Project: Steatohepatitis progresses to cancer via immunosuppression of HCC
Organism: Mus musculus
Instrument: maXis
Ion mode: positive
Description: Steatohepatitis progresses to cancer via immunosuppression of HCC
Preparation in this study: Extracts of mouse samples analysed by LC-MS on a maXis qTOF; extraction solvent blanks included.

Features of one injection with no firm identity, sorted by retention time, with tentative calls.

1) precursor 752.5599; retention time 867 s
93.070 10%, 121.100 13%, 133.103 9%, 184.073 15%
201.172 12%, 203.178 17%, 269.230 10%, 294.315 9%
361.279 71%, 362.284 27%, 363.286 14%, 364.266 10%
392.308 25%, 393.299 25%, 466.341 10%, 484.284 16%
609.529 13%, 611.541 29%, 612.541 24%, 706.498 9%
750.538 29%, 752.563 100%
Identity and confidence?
Fragment formulas: 611.541 C41H71O3+, 484.284 C25H43NO6P+, 393.299 C24H41O4+, 184.073 C5H15NO4P+. Best ion formula, uncertain: C43H79NO7P+.

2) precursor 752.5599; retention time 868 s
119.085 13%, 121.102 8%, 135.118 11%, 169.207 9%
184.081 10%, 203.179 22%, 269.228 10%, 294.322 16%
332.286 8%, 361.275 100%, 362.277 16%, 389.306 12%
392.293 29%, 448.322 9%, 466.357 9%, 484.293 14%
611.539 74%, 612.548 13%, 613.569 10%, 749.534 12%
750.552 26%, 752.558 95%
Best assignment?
Assigned ions: 612.548 C37H75NO3P+, 361.275 C23H37O3+, 203.179 C15H23+, 119.085 C9H11+. Probably PE O-38:5, C43H78NO7P, as [M+H]+.

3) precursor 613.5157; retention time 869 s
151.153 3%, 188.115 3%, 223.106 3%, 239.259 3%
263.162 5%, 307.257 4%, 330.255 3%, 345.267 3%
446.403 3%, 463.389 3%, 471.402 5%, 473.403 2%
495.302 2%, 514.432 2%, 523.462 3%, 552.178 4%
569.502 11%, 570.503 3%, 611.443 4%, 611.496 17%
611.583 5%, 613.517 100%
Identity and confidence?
Best ion formula, uncertain: C40H69O4+. A better scan would help confirm this.

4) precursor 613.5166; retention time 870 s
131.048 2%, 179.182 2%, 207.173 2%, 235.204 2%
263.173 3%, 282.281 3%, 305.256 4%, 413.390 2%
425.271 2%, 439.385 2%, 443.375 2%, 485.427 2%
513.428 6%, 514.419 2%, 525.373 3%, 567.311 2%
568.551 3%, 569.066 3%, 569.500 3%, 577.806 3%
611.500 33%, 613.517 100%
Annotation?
Best ion formula, uncertain: C40H69O4+. A better scan would help confirm this.

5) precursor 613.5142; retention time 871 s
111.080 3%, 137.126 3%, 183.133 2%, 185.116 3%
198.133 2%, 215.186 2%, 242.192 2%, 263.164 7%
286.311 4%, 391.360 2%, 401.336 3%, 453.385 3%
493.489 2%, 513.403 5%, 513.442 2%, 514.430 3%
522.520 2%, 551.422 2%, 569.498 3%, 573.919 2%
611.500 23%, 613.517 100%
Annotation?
Best ion formula, uncertain: C40H69O4+. A better scan would help confirm this.

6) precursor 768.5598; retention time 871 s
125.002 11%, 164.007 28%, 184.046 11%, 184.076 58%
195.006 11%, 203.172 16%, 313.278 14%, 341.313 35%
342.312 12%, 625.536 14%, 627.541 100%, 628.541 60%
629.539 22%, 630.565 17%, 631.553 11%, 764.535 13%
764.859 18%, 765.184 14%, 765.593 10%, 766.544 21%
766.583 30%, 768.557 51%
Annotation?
Peaks explained: 628.541 C37H75NO4P+, 627.541 C41H71O4+, 184.076 C12H10NO+, 125.002 C2H6O4P+. Best ion formula, uncertain: C43H79NO8P+.

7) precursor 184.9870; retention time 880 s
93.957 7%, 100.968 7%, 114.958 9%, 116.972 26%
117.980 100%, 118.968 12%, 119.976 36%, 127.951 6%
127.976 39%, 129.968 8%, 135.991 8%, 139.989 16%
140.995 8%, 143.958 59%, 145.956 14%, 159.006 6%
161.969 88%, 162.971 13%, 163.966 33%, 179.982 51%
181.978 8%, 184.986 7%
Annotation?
Reads as inorganic or metal-containing ion.

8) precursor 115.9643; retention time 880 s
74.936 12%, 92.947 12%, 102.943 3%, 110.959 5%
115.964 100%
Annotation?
Reads as inorganic or metal-containing ion.

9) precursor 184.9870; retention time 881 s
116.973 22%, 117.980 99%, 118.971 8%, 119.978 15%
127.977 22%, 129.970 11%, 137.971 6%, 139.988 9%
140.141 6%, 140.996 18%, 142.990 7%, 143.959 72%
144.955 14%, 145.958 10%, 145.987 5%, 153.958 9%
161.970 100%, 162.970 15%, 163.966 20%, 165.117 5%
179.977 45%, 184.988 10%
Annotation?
Reads as inorganic or metal-containing ion.

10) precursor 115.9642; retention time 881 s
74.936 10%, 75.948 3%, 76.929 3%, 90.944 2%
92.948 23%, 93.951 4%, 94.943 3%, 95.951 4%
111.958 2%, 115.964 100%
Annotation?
Reads as inorganic or metal-containing ion. A better scan would help confirm this.

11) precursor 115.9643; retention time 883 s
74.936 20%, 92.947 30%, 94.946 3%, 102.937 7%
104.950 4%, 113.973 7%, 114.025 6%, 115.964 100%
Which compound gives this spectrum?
Reads as inorganic or metal-containing ion. A better scan would help confirm this.

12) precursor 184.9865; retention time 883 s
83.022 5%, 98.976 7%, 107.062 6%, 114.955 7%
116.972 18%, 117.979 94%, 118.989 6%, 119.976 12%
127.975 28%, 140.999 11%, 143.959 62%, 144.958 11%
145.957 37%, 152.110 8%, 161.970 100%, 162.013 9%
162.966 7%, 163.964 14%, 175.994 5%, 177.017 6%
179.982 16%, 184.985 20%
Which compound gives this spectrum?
Reads as inorganic or metal-containing ion.

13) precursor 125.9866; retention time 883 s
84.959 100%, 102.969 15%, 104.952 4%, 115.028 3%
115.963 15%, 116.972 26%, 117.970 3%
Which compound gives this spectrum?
Reads as inorganic or metal-containing ion.

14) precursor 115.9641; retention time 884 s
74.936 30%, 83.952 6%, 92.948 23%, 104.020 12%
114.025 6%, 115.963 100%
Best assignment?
Reads as inorganic or metal-containing ion. A better scan would help confirm this.

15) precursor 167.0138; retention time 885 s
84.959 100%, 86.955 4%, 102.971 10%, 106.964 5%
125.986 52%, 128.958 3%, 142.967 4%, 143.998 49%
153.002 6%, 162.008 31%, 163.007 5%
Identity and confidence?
Likely manganese adduct ion: MnC6H10NO+.

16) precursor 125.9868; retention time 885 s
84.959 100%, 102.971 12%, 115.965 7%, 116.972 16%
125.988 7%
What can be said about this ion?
Reads as inorganic or metal-containing ion.

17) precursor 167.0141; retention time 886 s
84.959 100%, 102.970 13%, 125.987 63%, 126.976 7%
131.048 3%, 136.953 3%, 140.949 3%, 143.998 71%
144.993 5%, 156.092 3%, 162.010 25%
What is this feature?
Likely manganese adduct ion: MnC6H10NO+.

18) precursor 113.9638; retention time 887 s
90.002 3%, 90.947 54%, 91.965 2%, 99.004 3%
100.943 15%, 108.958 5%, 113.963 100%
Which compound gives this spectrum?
Reads as inorganic or metal-containing ion.

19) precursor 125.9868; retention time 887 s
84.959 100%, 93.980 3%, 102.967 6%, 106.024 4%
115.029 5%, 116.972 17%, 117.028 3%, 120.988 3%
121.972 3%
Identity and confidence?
Reads as inorganic or metal-containing ion.

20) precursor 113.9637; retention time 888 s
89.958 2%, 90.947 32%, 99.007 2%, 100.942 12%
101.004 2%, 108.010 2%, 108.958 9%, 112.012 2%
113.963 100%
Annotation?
Reads as inorganic or metal-containing ion.

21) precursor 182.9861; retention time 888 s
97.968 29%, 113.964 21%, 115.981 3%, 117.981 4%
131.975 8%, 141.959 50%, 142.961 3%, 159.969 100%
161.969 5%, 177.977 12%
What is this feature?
Reads as inorganic or metal-containing ion.

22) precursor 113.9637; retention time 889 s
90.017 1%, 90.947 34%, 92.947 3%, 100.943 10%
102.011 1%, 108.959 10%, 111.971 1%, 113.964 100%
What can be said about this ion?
Reads as inorganic or metal-containing ion.
